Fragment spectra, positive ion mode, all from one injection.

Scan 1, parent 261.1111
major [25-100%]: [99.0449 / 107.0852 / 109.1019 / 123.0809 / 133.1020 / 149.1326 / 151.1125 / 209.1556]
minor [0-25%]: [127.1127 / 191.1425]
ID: Fragments with one fitting formula: 109.1019 C8H13+. Ranked ion formulas (unconfirmed): C15H17O4+, score 0.43. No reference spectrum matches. Eluted at 3.4 min.

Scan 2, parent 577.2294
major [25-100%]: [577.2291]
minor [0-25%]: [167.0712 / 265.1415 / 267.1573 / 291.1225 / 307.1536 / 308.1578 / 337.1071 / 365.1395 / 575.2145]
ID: Ranked ion formulas (unconfirmed): C29H37O12+, score 0.43. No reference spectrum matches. Eluted at 3.5 min.

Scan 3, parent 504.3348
major [25-100%]: [161.1333 [C12H17+] / 273.2228 [C19H29O+] / 444.3134 [C27H42NO4+] / 445.3174 / 504.3345 [C29H46NO6+ precursor]]
minor [0-25%]: [179.0703 [C10H11O3+] / 255.2129 [C19H27+] / 267.1582 [C15H23O4+] / 274.2264 / 486.3254 [C29H44NO5+]]
ID: Ion C29H46NO6+, likely [M+H]+ of C29H45NO6; structure open. Likely class: Steroids and steroid derivatives. A better scan would help confirm this. Estimated probability 0.90. Eluted at 4.7 min.
Candidates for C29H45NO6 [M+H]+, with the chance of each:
- 10% CC(=O)OC1CC(C(=O)O)CNC12OC1CC3C4CCC5CC(O)CCC5(C)C4CCC3(C)C1C2C (in silico)
- 90% something else

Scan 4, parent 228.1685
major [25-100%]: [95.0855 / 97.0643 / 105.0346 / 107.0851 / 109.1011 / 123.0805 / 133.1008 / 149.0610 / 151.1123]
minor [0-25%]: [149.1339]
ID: Ion C13H23O3+, likely [M+H]+ of C13H22O3; structure open. What was isolated is the M+1 isotope of that ion. Estimated probability 0.74. Eluted at 3.3 min.

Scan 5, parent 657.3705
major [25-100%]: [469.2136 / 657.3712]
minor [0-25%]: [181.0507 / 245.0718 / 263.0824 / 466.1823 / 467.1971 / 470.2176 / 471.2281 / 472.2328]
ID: Tentative composition C28H58NaO15+. Another ion of the same compound would help confirm this. Eluted at 3.5 min.

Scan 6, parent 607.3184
major [25-100%]: [180.1034 [C10H14NO2+] / 303.1731]
minor [0-25%]: [124.0771 [C7H10NO+] / 164.0721 [C9H10NO2+] / 181.1067 / 182.0831 [C9H12NO3+] / 304.1771 / 482.2357 [C31H32NO4+] / 484.2838 / 607.3167 [C33H43N4O7+ precursor]]
ID: Ion C33H43N4O7+, likely [M+H]+ of C33H42N4O7; structure open. Likely class: Tetrapyrroles and derivatives. Estimated probability 0.87. Eluted at 4.4 min.

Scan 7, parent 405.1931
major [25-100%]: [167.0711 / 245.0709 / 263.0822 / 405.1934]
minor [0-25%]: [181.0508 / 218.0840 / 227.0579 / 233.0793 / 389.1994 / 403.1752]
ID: Composition C22H29O7+; not identified further. A better scan would help confirm this. Eluted at 3.5 min.

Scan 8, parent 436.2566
major [25-100%]: [125.0964 [C8H13O+] / 157.0864 [C8H13O3+] / 213.1127 [C11H17O4+] / 227.1289 [C12H19O4+] / 231.1239 [C11H19O5+] / 245.1405 [C12H21O5+] / 319.1538 [C18H23O5+] / 401.2217 [C20H33O8+] / 433.2262 / 433.2583]
ID: Tentative composition C20H38NO9+. Eluted at 4.6 min.

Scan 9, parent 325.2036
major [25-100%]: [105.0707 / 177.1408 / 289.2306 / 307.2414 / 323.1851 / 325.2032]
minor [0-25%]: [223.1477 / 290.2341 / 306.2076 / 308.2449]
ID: No confident formula. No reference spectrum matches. Eluted at 4.0 min.

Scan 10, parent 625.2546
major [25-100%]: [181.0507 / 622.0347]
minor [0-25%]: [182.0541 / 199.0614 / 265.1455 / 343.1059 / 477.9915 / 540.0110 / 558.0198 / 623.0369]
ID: Tentative composition C30H41O14+. Some main peaks are unassigned, so the spectrum may be mixed. Eluted at 3.8 min.

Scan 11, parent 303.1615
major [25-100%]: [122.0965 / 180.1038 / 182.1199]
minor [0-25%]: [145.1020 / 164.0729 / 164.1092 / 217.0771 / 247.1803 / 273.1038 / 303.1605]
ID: No confident formula. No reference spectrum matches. Eluted at 4.4 min.

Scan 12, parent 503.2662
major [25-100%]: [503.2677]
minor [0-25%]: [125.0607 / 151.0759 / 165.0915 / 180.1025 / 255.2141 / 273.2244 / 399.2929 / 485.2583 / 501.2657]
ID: Neutral losses: H2O to 485.2583. No confident formula. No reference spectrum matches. Eluted at 4.3 min.

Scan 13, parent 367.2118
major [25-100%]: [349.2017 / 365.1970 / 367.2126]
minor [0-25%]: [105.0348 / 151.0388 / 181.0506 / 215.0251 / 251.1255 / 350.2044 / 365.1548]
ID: Tentative composition C18H32NaO6+. Eluted at 3.7 min.

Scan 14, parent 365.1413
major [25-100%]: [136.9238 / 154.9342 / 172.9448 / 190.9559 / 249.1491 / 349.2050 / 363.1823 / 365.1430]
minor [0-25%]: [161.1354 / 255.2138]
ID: No confident formula. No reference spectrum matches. Eluted at 4.2 min.

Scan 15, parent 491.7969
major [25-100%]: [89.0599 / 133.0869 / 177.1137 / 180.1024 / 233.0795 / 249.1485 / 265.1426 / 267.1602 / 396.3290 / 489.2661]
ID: Fragments with one fitting formula: 89.0599 C4H9O2+. No confident formula. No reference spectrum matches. Eluted at 3.9 min.

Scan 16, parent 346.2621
major [25-100%]: [135.0817 [C9H11O+] / 152.0367 / 166.1245 [C10H16NO+] / 184.1340 [C10H18NO2+]]
minor [0-25%]: [105.0331 [C7H5O+] / 123.0814 [C8H11O+] / 125.0976 [C8H13O+] / 202.1443 [C10H20NO3+] / 259.0886 / 330.1349]
ID: Tentative composition C18H36NO5+. A better scan would help confirm this. Estimated probability 0.73. Eluted at 4.0 min.

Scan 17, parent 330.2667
major [25-100%]: [144.1392 [C8H18NO+] / 149.0604 [C9H9O2+] / 184.1350 [C10H18NO2+]]
minor [0-25%]: [105.0337 [C7H5O+] / 109.1020 [C8H13+] / 125.0597 [C7H9O2+] / 142.1592 [C9H20N+] / 166.1235 [C10H16NO+] / 202.1463 [C10H20NO3+] / 209.1192]
ID: Tentative composition C18H36NO4+. Estimated probability 0.50. Eluted at 4.4 min.

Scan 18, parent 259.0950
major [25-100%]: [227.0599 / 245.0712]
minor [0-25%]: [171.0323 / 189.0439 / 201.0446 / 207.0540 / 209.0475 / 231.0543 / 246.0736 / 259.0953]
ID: Likely iron adduct ion: FeC9H24O3Na+. Estimated probability 0.88. Eluted at 4.8 min.

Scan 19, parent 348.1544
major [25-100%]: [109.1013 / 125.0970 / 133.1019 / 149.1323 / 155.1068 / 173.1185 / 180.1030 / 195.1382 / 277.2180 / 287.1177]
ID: Ranked ion formulas (unconfirmed): C17H22N3O5+, score 0.14. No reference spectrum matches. Eluted at 4.6 min.

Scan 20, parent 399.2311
major [25-100%]: [107.0495 [C7H7O+] / 168.1033 [C9H14NO2+]]
minor [0-25%]: [83.0861 [C6H11+] / 108.0822 [C7H10N+] / 125.0964 [C8H13O+] / 149.0607 [C9H9O2+] / 150.0921 [C9H12NO+] / 274.1469 [C16H20NO3+] / 293.1911 [C21H25O+] / 397.2228]
ID: Ion C23H31N2O4+, likely [M+H]+ of C23H30N2O4; structure open. A better scan would help confirm this. Estimated probability 0.77. Eluted at 4.6 min.

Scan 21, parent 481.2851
major [25-100%]: [187.1499 [C14H19+] / 243.1412 / 309.1878 [C14H29O7+] / 315.2354 [C21H31O2+] / 327.1988 [C14H31O8+] / 339.2360 / 369.2112 / 375.2573 [C23H35O4+] / 385.2419 [C24H33O4+] / 479.2674]
ID: Tentative composition C26H41O8+. A better scan would help confirm this. Estimated probability 0.67. Eluted at 4.1 min.

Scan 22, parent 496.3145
major [25-100%]: [261.1122 [C15H17O4+] / 398.3467 [C27H44NO+] / 399.3494 / 416.3580 / 493.2816 / 494.2853 / 496.3141 [C27H46NO5S+ precursor]]
minor [0-25%]: [161.1346 [C9H21S+] / 353.1812 [C19H29O4S+] / 380.3348 [C24H46NS+]]
ID: Tentative composition C27H46NO5S+. A better scan would help confirm this. Estimated probability 0.64. Eluted at 4.4 min.
Candidates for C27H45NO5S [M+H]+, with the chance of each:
- 10% CC1CCC2(NC1)OC1CC3C4CCC5CC(OS(=O)(=O)O)CCC5(C)C4CCC3(C)C1C2C (in silico)
- 90% something else

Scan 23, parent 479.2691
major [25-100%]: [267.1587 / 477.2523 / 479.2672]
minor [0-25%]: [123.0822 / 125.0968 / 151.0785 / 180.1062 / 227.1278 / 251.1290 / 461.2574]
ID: Neutral losses: H2O to 461.2574. Fragments with one fitting formula: 123.0822 C8H11O+. Ranked ion formulas (unconfirmed): C24H39N4O4S+, score 0.09. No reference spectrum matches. Eluted at 4.2 min.

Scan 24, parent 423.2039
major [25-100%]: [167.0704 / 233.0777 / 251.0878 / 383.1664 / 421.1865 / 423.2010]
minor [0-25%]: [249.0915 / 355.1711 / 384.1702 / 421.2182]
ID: Composition C22H31O8+; not identified further. A better scan would help confirm this. Eluted at 3.5 min.

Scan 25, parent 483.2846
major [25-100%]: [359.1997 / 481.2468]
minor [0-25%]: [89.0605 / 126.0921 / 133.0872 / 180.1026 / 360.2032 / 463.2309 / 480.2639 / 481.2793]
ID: Fragments with one fitting formula: 89.0605 C4H9O2+. Ranked ion formulas (unconfirmed): C28H39N2O5+, score 0.24. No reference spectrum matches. Eluted at 3.9 min.

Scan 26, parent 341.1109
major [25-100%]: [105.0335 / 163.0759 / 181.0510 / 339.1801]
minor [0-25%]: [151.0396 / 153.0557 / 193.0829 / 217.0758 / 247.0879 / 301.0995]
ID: No confident formula. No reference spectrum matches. Eluted at 3.8 min.

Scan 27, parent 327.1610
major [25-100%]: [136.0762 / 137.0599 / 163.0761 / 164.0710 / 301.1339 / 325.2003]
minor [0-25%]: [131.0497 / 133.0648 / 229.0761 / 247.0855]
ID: Composition C20H23O4+; not identified further. Some main peaks are unassigned, so the spectrum may be mixed. Eluted at 3.4 min.

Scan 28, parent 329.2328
major [25-100%]: [105.0331 [C7H5O+] / 149.0599 [C9H9O2+] / 193.1216 / 211.1323 [C12H19O3+] / 293.2122 [C18H29O3+]]
minor [0-25%]: [95.0857 [C7H11+] / 109.1012 [C8H13+] / 123.0801 [C8H11O+] / 139.1113 [C9H15O+] / 157.1218 [C9H17O2+]]
ID: Tentatively the lipid FA 18:2;O3 (C18H32O5, [M+H]+). Estimated probability 0.57. Eluted at 5.0 min.

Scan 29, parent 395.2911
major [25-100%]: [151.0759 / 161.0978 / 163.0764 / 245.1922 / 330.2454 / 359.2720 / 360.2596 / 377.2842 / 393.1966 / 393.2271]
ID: Neutral losses: 2 H2O to 359.2720. No confident formula. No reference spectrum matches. Eluted at 4.7 min.

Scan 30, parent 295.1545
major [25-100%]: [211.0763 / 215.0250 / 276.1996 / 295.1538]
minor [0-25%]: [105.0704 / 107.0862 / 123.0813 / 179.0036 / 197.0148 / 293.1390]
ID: Fragments with one fitting formula: 107.0862 C8H11+. No confident formula. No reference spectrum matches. Eluted at 3.9 min.

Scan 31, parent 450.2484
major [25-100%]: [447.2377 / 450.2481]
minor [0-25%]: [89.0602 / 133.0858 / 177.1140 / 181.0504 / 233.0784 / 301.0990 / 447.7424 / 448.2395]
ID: Fragments with one fitting formula: 89.0602 C4H9O2+. No confident formula. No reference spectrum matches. Eluted at 3.8 min.

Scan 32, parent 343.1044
major [25-100%]: [105.0341 [C7H5O+] / 163.0761 [C10H11O2+] / 181.0500 [C9H9O4+]]
minor [0-25%]: [137.0597 [C8H9O2+] / 140.0467 / 153.0549 [C8H9O3+] / 182.0538 / 225.1100 [C12H17O4+] / 267.1575 / 341.1930]
ID: Tentatively COc1cc(C(=O)OCC2OC(O)C(O)C(O)C2O)cc(OC)c1O or a related isomer (C15H20O10, [M+H-H2O]+). Estimated probability 0.50. Eluted at 3.3 min.
Candidates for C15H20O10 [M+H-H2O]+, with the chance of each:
- 30% COc1cc(C(=O)OCC2OC(O)C(O)C(O)C2O)cc(OC)c1O
- 8% Benzoic acid + 1O, 2MeO, O-Hex, COc1cc(C(=O)OC2OC(CO)C(O)C(O)C2O)cc(OC)c1O
- 5% COc1cc(C(=O)OC2C(O)OC(CO)C(O)C2O)cc(OC)c1O
- 4% COc1cc(C(=O)OC2C(O)C(O)OC(CO)C2O)cc(OC)c1O (in silico)
- 53% something else

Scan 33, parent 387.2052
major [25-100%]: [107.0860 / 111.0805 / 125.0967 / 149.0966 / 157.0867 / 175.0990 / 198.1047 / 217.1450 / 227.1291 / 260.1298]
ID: No confident formula. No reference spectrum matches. Eluted at 4.4 min.

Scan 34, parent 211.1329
major [25-100%]: [105.0335 [C7H5O+] / 149.0592 [C9H9O2+]]
minor [0-25%]: [77.0391 [C6H5+] / 81.0709 [C6H9+] / 83.0510 [C5H7O+] / 91.0553 [C7H7+] / 95.0489 [C6H7O+] / 95.0860 [C7H11+] / 105.0685 [C8H9+] / 193.0402]
ID: Ion C12H19O3+, likely [M+H]+ of C12H18O3; structure open. Estimated probability 0.84. Eluted at 4.9 min.

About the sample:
Species: Homo sapiens
MS platform: impact
Preparation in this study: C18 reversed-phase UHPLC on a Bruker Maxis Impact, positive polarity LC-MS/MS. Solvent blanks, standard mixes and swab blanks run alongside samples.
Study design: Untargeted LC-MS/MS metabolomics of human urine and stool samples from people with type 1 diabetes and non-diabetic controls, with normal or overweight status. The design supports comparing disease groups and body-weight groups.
Sample metadata: material: Urine; method: C18 RP-UHPLC, positive mode, Bruker Maxis Impact
Dataset: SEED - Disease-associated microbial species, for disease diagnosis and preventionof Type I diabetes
